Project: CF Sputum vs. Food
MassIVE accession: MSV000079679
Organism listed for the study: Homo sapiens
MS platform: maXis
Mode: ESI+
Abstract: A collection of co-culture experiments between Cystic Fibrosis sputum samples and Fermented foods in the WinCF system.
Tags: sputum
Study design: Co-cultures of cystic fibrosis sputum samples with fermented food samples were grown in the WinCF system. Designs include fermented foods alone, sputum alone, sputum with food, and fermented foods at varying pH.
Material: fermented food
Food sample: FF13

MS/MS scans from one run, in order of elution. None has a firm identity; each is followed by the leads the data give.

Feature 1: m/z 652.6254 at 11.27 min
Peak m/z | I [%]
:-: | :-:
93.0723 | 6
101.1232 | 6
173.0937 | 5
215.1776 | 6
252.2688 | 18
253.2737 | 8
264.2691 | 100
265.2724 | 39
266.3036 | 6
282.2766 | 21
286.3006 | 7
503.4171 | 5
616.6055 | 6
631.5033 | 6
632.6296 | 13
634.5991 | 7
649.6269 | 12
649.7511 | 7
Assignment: Likely formula C41H81NO4 ([M+H]+, ion C41H82NO4+). Likely class: Sphingolipids.
Peak assignments: m/z 252.2688 C17H34N+; m/z 264.2691 C18H34N+; m/z 616.6055 C41H78NO2+ (loss of 2 H2O)

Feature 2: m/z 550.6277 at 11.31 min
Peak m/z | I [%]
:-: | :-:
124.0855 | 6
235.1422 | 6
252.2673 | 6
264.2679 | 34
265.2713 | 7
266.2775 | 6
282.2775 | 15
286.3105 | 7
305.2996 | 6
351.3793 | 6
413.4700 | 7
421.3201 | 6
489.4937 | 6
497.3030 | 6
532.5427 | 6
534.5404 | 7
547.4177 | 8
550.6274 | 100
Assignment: Ion formula probably C38H80N+.

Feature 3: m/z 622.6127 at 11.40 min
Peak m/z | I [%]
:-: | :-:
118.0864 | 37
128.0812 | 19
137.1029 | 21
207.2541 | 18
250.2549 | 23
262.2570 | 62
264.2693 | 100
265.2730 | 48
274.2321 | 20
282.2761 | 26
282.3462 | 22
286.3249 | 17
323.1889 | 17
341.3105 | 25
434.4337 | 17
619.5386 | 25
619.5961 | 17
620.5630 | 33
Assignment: Probably Cer 40:1;O2, C40H79NO3, as [M+H]+. Some main peaks are unassigned, so the spectrum may be mixed.

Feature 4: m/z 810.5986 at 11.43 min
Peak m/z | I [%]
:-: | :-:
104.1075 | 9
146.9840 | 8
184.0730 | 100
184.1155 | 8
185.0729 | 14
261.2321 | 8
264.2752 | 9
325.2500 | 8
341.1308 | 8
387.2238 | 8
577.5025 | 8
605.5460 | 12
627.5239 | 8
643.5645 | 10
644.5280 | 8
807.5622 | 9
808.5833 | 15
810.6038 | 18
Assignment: Likely formula C46H84NO8P ([M+H]+, ion C46H85NO8P+). Likely class: Glycerophospholipids.
Peak assignments: m/z 104.1075 C5H14NO+; m/z 146.9840 C4H4O4P+; m/z 325.2500 C16H38O4P+; m/z 341.1308 C20H22O3P+; m/z 643.5645 C42H75O4+ (loss of C4H10NO4P); m/z 644.5280 C40H70NO5+ (loss of C6H15O3P); m/z 810.6038 C46H85NO8P+ precursor

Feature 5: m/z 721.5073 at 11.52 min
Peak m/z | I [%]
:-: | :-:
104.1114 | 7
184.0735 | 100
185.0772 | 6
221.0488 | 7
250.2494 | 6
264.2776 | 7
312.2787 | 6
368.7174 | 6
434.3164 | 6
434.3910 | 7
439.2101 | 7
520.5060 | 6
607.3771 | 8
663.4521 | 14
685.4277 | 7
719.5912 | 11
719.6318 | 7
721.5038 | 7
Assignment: Ion formula probably C44H70N2O4P+. Another ion of the same compound would help confirm this.
Peak assignments: m/z 663.4521 C42H64O4P+ (loss of C2H6N2); m/z 721.5038 C44H70N2O4P+ precursor

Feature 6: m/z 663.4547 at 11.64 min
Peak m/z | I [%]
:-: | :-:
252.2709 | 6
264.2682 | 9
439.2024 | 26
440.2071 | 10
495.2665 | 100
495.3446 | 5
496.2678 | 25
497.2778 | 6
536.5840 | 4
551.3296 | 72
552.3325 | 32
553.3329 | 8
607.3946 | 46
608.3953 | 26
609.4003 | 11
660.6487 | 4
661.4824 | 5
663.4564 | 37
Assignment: [M+H]+ of C42H63O4P, probably Tris(2,4-di-tert-butylphenyl)phosphate, CC(C)(C)c1ccc(OP(=O)(Oc2ccc(C(C)(C)C)cc2C(C)(C)C)Oc2ccc(C(C)(C)C)cc2C(C)(C)C)c(C(C)(C)C)c1. Likely class: Organic phosphoric acids and derivatives.
Possible structures for C42H63O4P [M+H]+ (probability): Tris(2,4-di-tert-butylphenyl)phosphate, CC(C)(C)c1ccc(OP(=O)(Oc2ccc(C(C)(C)C)cc2C(C)(C)C)Oc2ccc(C(C)(C)C)cc2C(C)(C)C)c(C(C)(C)C)c1 0.81; other 0.19
Peak assignments: m/z 439.2024 C26H32O4P+; m/z 495.2665 C30H40O4P+ (loss of C12H24); m/z 551.3296 C34H48O4P+ (loss of C8H16); m/z 607.3946 C38H56O4P+ (loss of C4H8); m/z 663.4564 C42H64O4P+ precursor

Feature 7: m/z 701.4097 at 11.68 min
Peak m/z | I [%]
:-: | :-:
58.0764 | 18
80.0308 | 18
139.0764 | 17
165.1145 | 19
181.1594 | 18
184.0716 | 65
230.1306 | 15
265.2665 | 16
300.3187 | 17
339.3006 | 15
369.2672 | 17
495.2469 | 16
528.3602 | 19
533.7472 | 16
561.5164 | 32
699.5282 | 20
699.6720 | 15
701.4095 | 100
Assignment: Low-mass fragments fit 139.0764 C8H11O2+. No formula scored well. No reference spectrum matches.

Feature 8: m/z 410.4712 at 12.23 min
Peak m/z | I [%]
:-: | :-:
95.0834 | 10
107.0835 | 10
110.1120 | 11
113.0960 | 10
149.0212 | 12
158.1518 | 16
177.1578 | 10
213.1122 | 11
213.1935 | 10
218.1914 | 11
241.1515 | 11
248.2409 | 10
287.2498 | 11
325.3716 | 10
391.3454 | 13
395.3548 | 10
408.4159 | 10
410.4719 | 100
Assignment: Ion formula probably C28H60N+.
